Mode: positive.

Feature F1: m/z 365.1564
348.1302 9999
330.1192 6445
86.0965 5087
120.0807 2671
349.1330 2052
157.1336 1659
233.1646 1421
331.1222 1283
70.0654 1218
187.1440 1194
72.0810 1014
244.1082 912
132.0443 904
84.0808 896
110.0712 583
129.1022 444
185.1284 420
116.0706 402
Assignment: Tentative composition C15H21N6O5+. This scan alone may not settle the call. (p = 0.89). Retention time: 1.8 min.
Annotated peaks: 70.0654 C4H8N+ | 72.0810 C4H10N+ | 84.0808 C5H10N+ | 86.0965 C5H12N+ | 110.0712 C5H8N3+ | 116.0706 C5H10NO2+ | 120.0807 C8H10N+ | 129.1022 C6H13N2O+ | 132.0443 C8H6NO+ | 157.1336 C8H17N2O+ | 185.1284 C9H17N2O2+ | 244.1082 C13H14N3O2+ | 330.1192 C15H16N5O4+ loss of H2O + NH3 | 348.1302 C15H18N5O5+ loss of NH3

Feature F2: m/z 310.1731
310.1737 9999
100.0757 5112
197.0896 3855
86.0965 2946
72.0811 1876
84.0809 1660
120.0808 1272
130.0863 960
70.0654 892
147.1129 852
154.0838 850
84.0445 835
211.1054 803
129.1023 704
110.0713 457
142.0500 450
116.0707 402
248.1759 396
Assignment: C13H25N3NaO4+; most likely C13H25N3O4 as [M+Na]+. No structure assigned. (p = 0.88). Retention time: 1.8 min.
Annotated peaks: 70.0654 C4H8N+ | 72.0811 C4H10N+ | 84.0445 C4H6NO+ | 84.0809 C5H10N+ | 86.0965 C5H12N+ | 100.0757 C5H10NO+ | 110.0713 C5H8N3+ | 116.0707 C5H10NO2+ | 120.0808 C8H10N+ | 129.1023 C6H13N2O+ | 130.0863 C6H12NO2+ | 142.0500 C6H8NO3+ | 147.1129 C6H15N2O2+ | 154.0838 C6H13NNaO2+ | 197.0896 C7H14N2NaO3+ | 211.1054 C8H16N2NaO3+ loss of C5H9NO | 310.1737 C13H25N3NaO4+ (precursor)

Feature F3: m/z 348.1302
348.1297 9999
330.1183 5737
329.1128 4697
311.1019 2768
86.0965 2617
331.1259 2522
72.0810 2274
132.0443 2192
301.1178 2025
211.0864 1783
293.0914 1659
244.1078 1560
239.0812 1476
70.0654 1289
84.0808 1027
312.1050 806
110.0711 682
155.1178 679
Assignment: Tentative composition C13H24KN3NaO4+. This ion alone may not settle the call. (p = 0.76). Retention time: 1.8 min.
Annotated peaks: 70.0654 C4H8N+ | 72.0810 C4H10N+ | 84.0808 C5H10N+ | 86.0965 C5H12N+ | 110.0711 C5H8N3+ | 132.0443 C8H6NO+ | 155.1178 C8H15N2O+ | 239.0812 C12H17KNaO+ | 244.1078 C11H20KNNaO+ | 293.0914 C12H18KN2O4+ loss of CH6NNa | 330.1183 C13H22KN3NaO3+ loss of H2O | 348.1297 C13H24KN3NaO4+ (precursor)

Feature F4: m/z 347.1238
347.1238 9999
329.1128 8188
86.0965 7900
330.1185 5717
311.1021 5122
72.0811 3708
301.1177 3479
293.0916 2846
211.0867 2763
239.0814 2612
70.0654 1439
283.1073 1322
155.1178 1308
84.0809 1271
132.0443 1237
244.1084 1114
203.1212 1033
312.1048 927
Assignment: Tentative composition C17H19N2O6+. (p = 0.69). Retention time: 1.8 min.
Annotated peaks: 70.0654 C4H8N+ | 72.0811 C4H10N+ | 84.0809 C5H10N+ | 86.0965 C5H12N+ | 132.0443 C8H6NO+ | 211.0867 C13H11N2O+ | 239.0814 C14H11N2O2+ | 244.1084 C15H16O3+• | 283.1073 C16H15N2O3+ loss of CH2O2 + H2O | 293.0916 C17H13N2O3+ loss of 3 H2O | 301.1177 C16H17N2O4+ loss of CH2O2 | 311.1021 C17H15N2O4+ loss of 2 H2O | 329.1128 C17H17N2O5+ loss of H2O | 347.1238 C17H19N2O6+ (precursor)
Candidates for C17H18N2O6 [M+H]+, with the chance of each: O=C(O)c1cc2c([nH]c3ccccc32)c(C(O)CC(O)C(O)CO)n1 (in silico) (11%) | none of these (89%)

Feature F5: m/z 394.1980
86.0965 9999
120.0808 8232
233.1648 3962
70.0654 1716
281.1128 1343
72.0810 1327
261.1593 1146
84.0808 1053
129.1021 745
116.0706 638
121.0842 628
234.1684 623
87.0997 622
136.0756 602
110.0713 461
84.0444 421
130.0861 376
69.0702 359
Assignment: Tentatively Ile-Phe-Asp, CCC(C)C(N)C(=O)NC(Cc1ccccc1)C(=O)NC(CC(=O)O)C(=O)O or a related isomer (C19H27N3O6, [M+H]+). Class: Carboxylic acids and derivatives. (p = 0.50). Retention time: 1.8 min.
Annotated peaks: 70.0654 C4H8N+ | 72.0810 C4H10N+ | 84.0444 C4H6NO+ | 84.0808 C5H10N+ | 86.0965 C5H12N+ | 110.0713 C5H8N3+ | 116.0706 C5H10NO2+ | 120.0808 C8H10N+ | 129.1021 C6H13N2O+ | 136.0756 C8H10NO+ | 233.1648 C14H21N2O+ | 261.1593 C15H21N2O2+ | 281.1128 C13H17N2O5+
Candidates for C19H27N3O6 [M+H]+, with the chance of each: Ile-Phe-Asp, CCC(C)C(N)C(=O)NC(Cc1ccccc1)C(=O)NC(CC(=O)O)C(=O)O (50%) | Leu-Phe-Asp, CC(C)CC(N)C(=O)NC(Cc1ccccc1)C(=O)NC(CC(=O)O)C(=O)O (9%) | none of these (41%)

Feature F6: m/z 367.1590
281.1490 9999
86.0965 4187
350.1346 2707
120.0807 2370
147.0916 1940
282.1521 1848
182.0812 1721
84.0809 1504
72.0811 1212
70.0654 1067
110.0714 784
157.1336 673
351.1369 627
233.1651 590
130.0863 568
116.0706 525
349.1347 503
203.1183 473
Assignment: Tentative composition C16H23N4O6+. (p = 0.81). Retention time: 1.8 min.
Annotated peaks: 70.0654 C4H8N+ | 72.0811 C4H10N+ | 84.0809 C5H10N+ | 86.0965 C5H12N+ | 110.0714 C5H8N3+ | 116.0706 C5H10NO2+ | 120.0807 C8H10N+ | 130.0863 C6H12NO2+ | 147.0916 C9H11N2+ | 157.1336 C8H17N2O+ | 182.0812 C9H12NO3+ | 203.1183 C12H15N2O+ | 233.1651 C14H21N2O+ | 281.1490 C14H21N2O4+ loss of C2H2N2O2 | 350.1346 C16H20N3O6+ loss of NH3

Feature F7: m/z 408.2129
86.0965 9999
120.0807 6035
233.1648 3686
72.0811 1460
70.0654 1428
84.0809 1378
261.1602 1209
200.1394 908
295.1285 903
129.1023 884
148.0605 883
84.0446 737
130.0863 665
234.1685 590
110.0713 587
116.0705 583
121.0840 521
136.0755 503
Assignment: Tentatively Leu-Phe-Glu, CC(C)CC(N)C(=O)NC(Cc1ccccc1)C(=O)NC(CCC(=O)O)C(=O)O or a related isomer (C20H29N3O6, [M+H]+). Class: Polypeptides. (p = 0.52). Retention time: 1.8 min.
Annotated peaks: 70.0654 C4H8N+ | 72.0811 C4H10N+ | 84.0446 C4H6NO+ | 84.0809 C5H10N+ | 86.0965 C5H12N+ | 110.0713 C5H8N3+ | 116.0705 C5H10NO2+ | 120.0807 C8H10N+ | 129.1023 C6H13N2O+ | 130.0863 C6H12NO2+ | 136.0755 C8H10NO+ | 148.0605 C5H10NO4+ | 200.1394 C9H18N3O2+ | 233.1648 C14H21N2O+ | 261.1602 C15H21N2O2+ | 295.1285 C14H19N2O5+
Candidates for C20H29N3O6 [M+H]+, with the chance of each: Ile-Phe-Glu, CCC(C)C(N)C(=O)NC(Cc1ccccc1)C(=O)NC(CCC(=O)O)C(=O)O (17%) | Leu-Phe-Glu, CC(C)CC(N)C(=O)NC(Cc1ccccc1)C(=O)NC(CCC(=O)O)C(=O)O (12%) | none of these (71%)

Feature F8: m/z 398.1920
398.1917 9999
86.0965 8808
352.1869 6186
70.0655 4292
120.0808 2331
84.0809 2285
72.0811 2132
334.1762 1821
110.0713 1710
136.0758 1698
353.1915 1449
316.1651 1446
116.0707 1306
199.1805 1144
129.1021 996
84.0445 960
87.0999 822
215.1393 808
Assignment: Tentative composition C18H28N3O7+. (p = 0.72). Retention time: 1.8 min.
Annotated peaks: 70.0655 C4H8N+ | 72.0811 C4H10N+ | 84.0445 C4H6NO+ | 84.0809 C5H10N+ | 86.0965 C5H12N+ | 110.0713 C5H8N3+ | 116.0707 C5H10NO2+ | 120.0808 C8H10N+ | 129.1021 C6H13N2O+ | 136.0758 C8H10NO+ | 199.1805 C11H23N2O+ | 215.1393 C10H19N2O3+ | 316.1651 C17H22N3O3+ loss of CH6O4 | 334.1762 C17H24N3O4+ loss of CH2O2 + H2O | 352.1869 C17H26N3O5+ loss of CH2O2 | 398.1917 C18H28N3O7+ (precursor)

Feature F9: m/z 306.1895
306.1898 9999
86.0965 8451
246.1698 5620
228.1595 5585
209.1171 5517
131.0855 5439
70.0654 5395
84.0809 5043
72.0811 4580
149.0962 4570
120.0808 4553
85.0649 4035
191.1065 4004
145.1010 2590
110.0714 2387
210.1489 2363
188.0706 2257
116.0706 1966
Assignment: C14H28NO6+; most likely C14H27NO6 as [M+H]+. No structure assigned. (p = 0.87). Retention time: 1.8 min.
Annotated peaks: 70.0654 C4H8N+ | 72.0811 C4H10N+ | 84.0809 C5H10N+ | 85.0649 C5H9O+ | 86.0965 C5H12N+ | 116.0706 C5H10NO2+ | 120.0808 C8H10N+ | 131.0855 C10H11+ | 145.1010 C11H13+ | 149.0962 C10H13O+ | 191.1065 C12H15O2+ | 209.1171 C12H17O3+ loss of C2H11NO3 | 210.1489 C12H20NO2+ loss of C2H8O4 | 228.1595 C12H22NO3+ loss of C2H6O3 | 246.1698 C12H24NO4+ loss of C2H4O2 | 306.1898 C14H28NO6+ (precursor)

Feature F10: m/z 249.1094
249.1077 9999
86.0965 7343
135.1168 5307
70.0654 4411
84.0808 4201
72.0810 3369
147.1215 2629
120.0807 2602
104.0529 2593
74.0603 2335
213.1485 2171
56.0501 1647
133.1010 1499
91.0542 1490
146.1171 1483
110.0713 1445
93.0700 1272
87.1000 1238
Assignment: Low-mass fragments fit 135.1168 C10H15+, 133.1010 C10H13+, 120.0807 C8H10N+, 93.0700 C7H9+, 91.0542 C7H7+, 86.0965 C5H12N+, 84.0808 C5H10N+, 74.0603 C3H8NO+, 72.0810 C4H10N+, 70.0654 C4H8N+, 56.0501 C3H6N+. Often a marker: 120.0807 (phenylalanine immonium), 91.0542 (benzyl or tropylium), 86.0965 (leucine or isoleucine immonium); isomers are possible. Formula: undetermined. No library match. Retention time: 1.8 min.

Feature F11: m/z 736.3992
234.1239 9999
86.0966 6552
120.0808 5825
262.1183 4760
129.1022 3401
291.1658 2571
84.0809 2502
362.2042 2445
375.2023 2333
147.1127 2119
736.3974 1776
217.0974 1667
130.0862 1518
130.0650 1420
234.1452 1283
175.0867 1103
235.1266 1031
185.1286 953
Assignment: C33H54N9O10+; most likely C33H53N9O10 as [M+H]+. No structure assigned. Class: Polypeptides. (p = 0.86). Retention time: 1.8 min.
Annotated peaks: 84.0809 C5H10N+ | 86.0966 C5H12N+ | 120.0808 C8H10N+ | 129.1022 C6H13N2O+ | 130.0650 C9H8N+ | 130.0862 C6H12NO2+ | 147.1127 C6H15N2O2+ | 175.0867 C10H11N2O+ | 185.1286 C9H17N2O2+ | 217.0974 C12H13N2O2+ | 234.1239 C12H16N3O2+ | 262.1183 C13H16N3O3+ | 736.3974 C33H54N9O10+ (precursor)
Candidates for C33H53N9O10 [M+H]+, with the chance of each: CC(C)CC(NC(=O)C(Cc1ccccc1)NC(=O)C(N)CC(N)=O)C(=O)NC(C)C(=O)NCC(=O)NC(CO)C(=O)NC(CCCCN)C(=O)O (in silico) (16%) | none of these (84%)

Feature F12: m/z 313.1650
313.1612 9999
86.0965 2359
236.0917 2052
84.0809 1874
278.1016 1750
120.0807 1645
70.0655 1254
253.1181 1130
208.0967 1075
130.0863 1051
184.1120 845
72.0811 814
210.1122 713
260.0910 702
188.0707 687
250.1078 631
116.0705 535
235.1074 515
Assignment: Low-mass fragments fit 120.0807 C8H10N+, 116.0705 C5H10NO2+, 86.0965 C5H12N+, 84.0809 C5H10N+, 72.0811 C4H10N+, 70.0655 C4H8N+. Often a marker: 120.0807 (phenylalanine immonium), 86.0965 (leucine or isoleucine immonium), 84.0809 (lysine or pipecolate immonium); isomers are possible. Formula: undetermined. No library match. Retention time: 1.9 min.

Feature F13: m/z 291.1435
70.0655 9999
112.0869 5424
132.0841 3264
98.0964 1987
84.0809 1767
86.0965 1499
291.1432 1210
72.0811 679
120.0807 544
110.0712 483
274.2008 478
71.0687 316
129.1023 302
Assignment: Low-mass fragments fit 120.0807 C8H10N+, 98.0964 C6H12N+, 86.0965 C5H12N+, 84.0809 C5H10N+, 72.0811 C4H10N+, 70.0655 C4H8N+. Often a marker: 84.0809 (lysine or pipecolate immonium), 70.0655 (proline immonium); isomers are possible. Formula: undetermined. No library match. Retention time: 1.9 min.

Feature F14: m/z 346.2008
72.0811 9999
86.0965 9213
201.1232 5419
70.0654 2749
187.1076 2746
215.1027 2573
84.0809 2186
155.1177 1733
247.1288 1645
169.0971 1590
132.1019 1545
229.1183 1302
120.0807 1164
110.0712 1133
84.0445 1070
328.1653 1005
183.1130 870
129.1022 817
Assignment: Low-mass fragments fit 120.0807 C8H10N+, 86.0965 C5H12N+, 84.0809 C5H10N+, 84.0445 C4H6NO+, 72.0811 C4H10N+, 70.0654 C4H8N+. Often a marker: 86.0965 (leucine or isoleucine immonium), 84.0809 (lysine or pipecolate immonium), 70.0654 (proline immonium); isomers are possible. Formula: undetermined. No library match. Retention time: 1.9 min.

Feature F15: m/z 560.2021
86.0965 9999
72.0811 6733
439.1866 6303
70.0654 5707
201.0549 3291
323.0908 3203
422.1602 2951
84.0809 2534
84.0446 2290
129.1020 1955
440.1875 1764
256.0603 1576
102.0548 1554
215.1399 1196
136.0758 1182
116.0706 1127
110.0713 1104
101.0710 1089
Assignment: Low-mass fragments fit 116.0706 C5H10NO2+, 102.0548 C4H8NO2+, 101.0710 C4H9N2O+, 86.0965 C5H12N+, 84.0809 C5H10N+, 84.0446 C4H6NO+, 72.0811 C4H10N+, 70.0654 C4H8N+. Often a marker: 86.0965 (leucine or isoleucine immonium), 84.0809 (lysine or pipecolate immonium), 84.0446 (glutamate or glutamine fragment); isomers are possible. Formula: undetermined. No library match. Retention time: 1.9 min.

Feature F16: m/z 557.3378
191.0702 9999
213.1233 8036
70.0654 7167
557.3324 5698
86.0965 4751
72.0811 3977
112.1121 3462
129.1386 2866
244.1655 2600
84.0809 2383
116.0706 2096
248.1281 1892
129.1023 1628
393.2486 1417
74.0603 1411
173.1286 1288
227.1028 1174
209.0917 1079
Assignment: Low-mass fragments fit 129.1386 C7H17N2+, 116.0706 C5H10NO2+, 112.1121 C7H14N+, 86.0965 C5H12N+, 84.0809 C5H10N+, 74.0603 C3H8NO+, 72.0811 C4H10N+, 70.0654 C4H8N+. Often a marker: 86.0965 (leucine or isoleucine immonium), 84.0809 (lysine or pipecolate immonium), 70.0654 (proline immonium); isomers are possible. Formula: undetermined. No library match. Retention time: 1.9 min.

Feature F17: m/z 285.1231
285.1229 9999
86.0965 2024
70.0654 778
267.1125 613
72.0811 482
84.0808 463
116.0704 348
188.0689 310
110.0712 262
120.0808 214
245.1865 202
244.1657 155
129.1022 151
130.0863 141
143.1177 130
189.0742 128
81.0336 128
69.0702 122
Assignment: Composition C16H17N2O3+; not identified further. This scan alone may not settle the call. (p = 0.96). Retention time: 1.9 min.
Annotated peaks: 69.0702 C5H9+ | 70.0654 C4H8N+ | 72.0811 C4H10N+ | 81.0336 C5H5O+ | 84.0808 C5H10N+ | 116.0704 C5H10NO2+ | 120.0808 C8H10N+ | 130.0863 C6H12NO2+ | 267.1125 C16H15N2O2+ loss of H2O | 285.1229 C16H17N2O3+ (precursor)

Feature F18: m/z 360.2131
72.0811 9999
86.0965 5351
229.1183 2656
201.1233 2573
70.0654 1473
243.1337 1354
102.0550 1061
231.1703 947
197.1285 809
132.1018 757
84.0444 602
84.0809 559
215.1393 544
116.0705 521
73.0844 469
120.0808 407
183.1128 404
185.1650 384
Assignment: C16H30N3O6+; most likely C16H29N3O6 as [M+H]+. No structure assigned. (p = 1.00). Retention time: 1.9 min.
Annotated peaks: 70.0654 C4H8N+ | 72.0811 C4H10N+ | 84.0444 C4H6NO+ | 84.0809 C5H10N+ | 86.0965 C5H12N+ | 102.0550 C4H8NO2+ | 116.0705 C5H10NO2+ | 120.0808 C8H10N+ | 132.1018 C6H14NO2+ | 183.1128 C9H15N2O2+ | 197.1285 C10H17N2O2+ | 201.1233 C9H17N2O3+ | 215.1393 C10H19N2O3+ | 229.1183 C10H17N2O4+ | 231.1703 C11H23N2O3+ | 243.1337 C11H19N2O4+
Candidates for C16H29N3O6 [M+H]+, with the chance of each: Val-Glu-Ile, CCC(C)C(NC(=O)C(CCC(=O)O)NC(=O)C(N)C(C)C)C(=O)O (7%) | Glu-Val-Ile, CCC(C)C(NC(=O)C(NC(=O)C(N)CCC(=O)O)C(C)C)C(=O)O (3%) | none of these (90%)

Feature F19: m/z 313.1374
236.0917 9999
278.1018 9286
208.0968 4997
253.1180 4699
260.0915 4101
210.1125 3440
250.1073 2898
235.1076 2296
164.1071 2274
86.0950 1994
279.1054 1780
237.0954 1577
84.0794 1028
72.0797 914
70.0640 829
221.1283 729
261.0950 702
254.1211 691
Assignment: Tentative composition C14H21N2O6+. (p = 0.76). Retention time: 1.9 min.
Annotated peaks: 164.1071 C10H14NO+ | 208.0968 C11H14NO3+ | 210.1125 C11H16NO3+ | 221.1283 C12H17N2O2+ loss of C2H4O4 | 235.1076 C12H15N2O3+ loss of C2H6O3 | 236.0917 C12H14NO4+ loss of C2H7NO2 | 250.1073 C13H16NO4+ loss of CH5NO2 | 253.1180 C12H17N2O4+ loss of C2H4O2 | 260.0915 C14H14NO4+ loss of 2 H2O + NH3 | 278.1018 C14H16NO5+ loss of H2O + NH3

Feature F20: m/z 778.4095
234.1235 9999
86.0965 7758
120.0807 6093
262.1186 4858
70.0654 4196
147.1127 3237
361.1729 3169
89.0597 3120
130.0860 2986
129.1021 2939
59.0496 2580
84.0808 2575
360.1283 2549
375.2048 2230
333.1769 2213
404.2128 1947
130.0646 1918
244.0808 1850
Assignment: Tentative composition C35H56N9O11+. (p = 0.76). Retention time: 2.0 min.
Annotated peaks: 59.0496 C3H7O+ | 70.0654 C4H8N+ | 84.0808 C5H10N+ | 86.0965 C5H12N+ | 89.0597 C4H9O2+ | 120.0807 C8H10N+ | 129.1021 C6H13N2O+ | 130.0646 C9H8N+ | 130.0860 C6H12NO2+ | 147.1127 C6H15N2O2+ | 234.1235 C12H16N3O2+ | 244.0808 C10H14NO6+ | 262.1186 C13H16N3O3+

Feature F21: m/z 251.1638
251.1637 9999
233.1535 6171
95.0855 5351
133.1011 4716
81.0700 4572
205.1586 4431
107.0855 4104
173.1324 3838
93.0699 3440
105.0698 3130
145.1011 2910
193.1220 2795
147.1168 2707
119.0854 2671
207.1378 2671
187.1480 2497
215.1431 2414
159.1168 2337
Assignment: Neutral losses: H2O to 233.1535, 2 H2O to 215.1431, CH2O2 to 205.1586, CH2O2 + H2O to 187.1480. Low-mass fragments fit 173.1324 C13H17+, 159.1168 C12H15+, 147.1168 C11H15+, 145.1011 C11H13+, 133.1011 C10H13+, 119.0854 C9H11+, 107.0855 C8H11+, 105.0698 C8H9+, 95.0855 C7H11+, 93.0699 C7H9+, 81.0700 C6H9+. Formula: undetermined. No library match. Retention time: 2.0 min.

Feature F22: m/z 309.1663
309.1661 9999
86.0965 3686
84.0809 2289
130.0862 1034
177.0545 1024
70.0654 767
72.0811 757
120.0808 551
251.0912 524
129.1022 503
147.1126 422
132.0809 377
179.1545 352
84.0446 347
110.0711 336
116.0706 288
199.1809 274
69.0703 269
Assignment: Tentative formulas, best first: C13H21N6O3+, score 0.65; C12H25N2O7+, score 0.22; C13H29N2O2S2+, score 0.11. Top candidate: [M+H]+ of C13H20N6O3. Under C13H21N6O3+: main product ions: 179.1545 C11H19N2+, 147.1126 C6H15N2O2+, 132.0809 C9H10N+, 130.0862 C6H12NO2+, 129.1022 C6H13N2O+, 120.0808 C8H10N+, 116.0706 C5H10NO2+, 110.0711 C5H8N3+, 86.0965 C5H12N+, 84.0809 C5H10N+, 84.0446 C4H6NO+, 72.0811 C4H10N+, 70.0654 C4H8N+, 69.0703 C5H9+. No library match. Retention time: 2.0 min.

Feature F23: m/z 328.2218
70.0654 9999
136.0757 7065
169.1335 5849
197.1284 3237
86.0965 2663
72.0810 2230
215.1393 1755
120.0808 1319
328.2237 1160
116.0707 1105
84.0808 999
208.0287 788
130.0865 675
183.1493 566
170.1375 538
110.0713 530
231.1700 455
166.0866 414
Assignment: C16H30N3O4+; most likely C16H29N3O4 as [M+H]+. No structure assigned. (p = 0.71). Retention time: 2.0 min.
Annotated peaks: 70.0654 C4H8N+ | 72.0810 C4H10N+ | 84.0808 C5H10N+ | 86.0965 C5H12N+ | 110.0713 C5H8N3+ | 116.0707 C5H10NO2+ | 120.0808 C8H10N+ | 130.0865 C6H12NO2+ | 136.0757 C8H10NO+ | 166.0866 C9H12NO2+ | 169.1335 C9H17N2O+ | 183.1493 C10H19N2O+ | 197.1284 C10H17N2O2+ | 215.1393 C10H19N2O3+ | 231.1700 C11H23N2O3+ loss of C5H7NO | 328.2237 C16H30N3O4+ (precursor)
Candidates for C16H29N3O4 [M+H]+, with the chance of each: CCC(C)C(NC(=O)C1CCCN1C(=O)C(N)C(C)C)C(=O)O (5%) | Diprotin B, CC(C)CC(NC(=O)C1CCCN1C(=O)C(N)C(C)C)C(=O)O (5%) | Ile-Pro-Val, CCC(C)C(N)C(=O)N1CCCC1C(=O)NC(C(=O)O)C(C)C (5%) | none of these (85%)

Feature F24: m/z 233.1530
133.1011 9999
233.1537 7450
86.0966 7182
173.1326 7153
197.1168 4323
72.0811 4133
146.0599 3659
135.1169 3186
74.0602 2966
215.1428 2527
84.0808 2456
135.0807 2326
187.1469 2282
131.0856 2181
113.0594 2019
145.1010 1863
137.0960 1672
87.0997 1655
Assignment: Neutral losses: H2O to 215.1428, CH2O2 to 187.1469, C2H4O2 to 173.1326. Low-mass fragments fit 173.1326 C13H17+, 145.1010 C11H13+, 135.1169 C10H15+, 133.1011 C10H13+, 131.0856 C10H11+, 86.0966 C5H12N+, 84.0808 C5H10N+, 72.0811 C4H10N+. Often a marker: 86.0966 (leucine or isoleucine immonium), 84.0808 (lysine or pipecolate immonium); isomers are possible. Formula: undetermined. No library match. Retention time: 2.0 min.

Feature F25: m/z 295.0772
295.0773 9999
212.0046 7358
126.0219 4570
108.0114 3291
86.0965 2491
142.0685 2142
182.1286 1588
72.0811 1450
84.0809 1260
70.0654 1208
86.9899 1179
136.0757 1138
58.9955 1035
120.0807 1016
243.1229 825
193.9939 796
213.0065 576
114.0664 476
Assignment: C10H19N2O4S2+; most likely C10H18N2O4S2 as [M+H]+. No structure assigned. Class: Carboxylic acids and derivatives. (p = 0.78). Retention time: 2.0 min.
Annotated peaks: 58.9955 C2H3S+ | 70.0654 C4H8N+ | 72.0811 C4H10N+ | 84.0809 C5H10N+ | 86.0965 C5H12N+ | 86.9899 C3H3OS+ | 108.0114 C2H6NO2S+ | 120.0807 C8H10N+ | 126.0219 C2H8NO3S+ | 136.0757 C8H10NO+ | 142.0685 C7H12NS+ | 193.9939 C5H8NO3S2+ | 212.0046 C5H10NO4S2+ loss of C5H9N | 295.0773 C10H19N2O4S2+ (precursor)
Candidates for C10H18N2O4S2 [M+H]+, with the chance of each: CCC(C)C1=NC(C(=O)NCCS(=O)(=O)O)CS1 (48%) | none of these (52%)

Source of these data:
Species: Mus musculus
Instrument: Q Exactive
Preparation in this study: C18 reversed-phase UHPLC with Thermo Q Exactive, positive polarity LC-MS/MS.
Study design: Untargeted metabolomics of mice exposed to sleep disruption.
Treatment: sleep disruption (group not specified)
Method: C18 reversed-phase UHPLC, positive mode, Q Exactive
Strain: C57BL/6N
Title: ONR MouseStudy
